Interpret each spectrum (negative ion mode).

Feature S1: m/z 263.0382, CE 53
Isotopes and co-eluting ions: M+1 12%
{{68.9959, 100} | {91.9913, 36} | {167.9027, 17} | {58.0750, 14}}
Best ion formula, uncertain: C7H10F3O7-. Another ion of the same compound would help confirm this. It comes off at 282 s.

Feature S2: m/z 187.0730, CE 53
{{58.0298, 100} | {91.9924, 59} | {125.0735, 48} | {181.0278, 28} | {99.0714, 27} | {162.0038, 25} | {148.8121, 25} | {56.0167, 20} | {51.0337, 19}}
Mass differences fit C5H7NO3 to 58.0298. Best ion formula, uncertain: C7H11N2O4-. A better scan would help confirm this. Much of the strong signal is not assigned to this ion. The spectrum may be mixed. It comes off at 279 s.

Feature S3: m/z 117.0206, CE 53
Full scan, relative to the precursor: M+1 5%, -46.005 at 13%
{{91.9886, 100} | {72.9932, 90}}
Best ion formula, uncertain: C5HN4-. Another ion of the same compound would help confirm this. Much of the strong signal is not assigned to this ion. It comes off at 278 s.

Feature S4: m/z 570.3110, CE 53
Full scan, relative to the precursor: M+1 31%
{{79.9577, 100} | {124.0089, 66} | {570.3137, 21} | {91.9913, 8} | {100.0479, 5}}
Best ion formula, uncertain: C29H48NO8S-. It comes off at 282 s.

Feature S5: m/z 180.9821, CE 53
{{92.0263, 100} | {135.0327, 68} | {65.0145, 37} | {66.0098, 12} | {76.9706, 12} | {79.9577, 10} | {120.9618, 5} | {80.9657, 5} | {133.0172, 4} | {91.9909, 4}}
Reads as inorganic or metal-containing ion. A better scan would help confirm this. The spectrum may be mixed. It comes off at 272 s.

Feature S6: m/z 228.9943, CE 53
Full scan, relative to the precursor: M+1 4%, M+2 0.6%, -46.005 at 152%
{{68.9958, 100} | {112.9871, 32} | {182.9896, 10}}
Composition C4H3F6O4-; not identified further. Likely class: Organooxygen compounds. It comes off at 281 s.

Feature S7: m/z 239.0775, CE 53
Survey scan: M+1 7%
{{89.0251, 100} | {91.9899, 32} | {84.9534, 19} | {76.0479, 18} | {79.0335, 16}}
Best ion formula, uncertain: C8H15O8-. A better scan would help confirm this. It comes off at 281 s.

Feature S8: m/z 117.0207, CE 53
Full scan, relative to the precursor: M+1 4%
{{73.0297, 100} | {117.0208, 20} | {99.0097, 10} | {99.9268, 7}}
Best ion formula, uncertain: C5HN4-. Another ion of the same compound would help confirm this. It comes off at 275 s.

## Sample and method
Source: Mus musculus
Acquired on: Thermo Q Exactive Orbitrap
Sample metadata: time: 4 h after injection; dose: 3 µg per mouse; treatment: intracerebroventricular leptin; material: duodenum intestinal content; sample source: Intestinal content; chromatography: HILIC; Merck SeQuant ZIC-HILIC (150 x 2.1 mm, 5 µm)
Project: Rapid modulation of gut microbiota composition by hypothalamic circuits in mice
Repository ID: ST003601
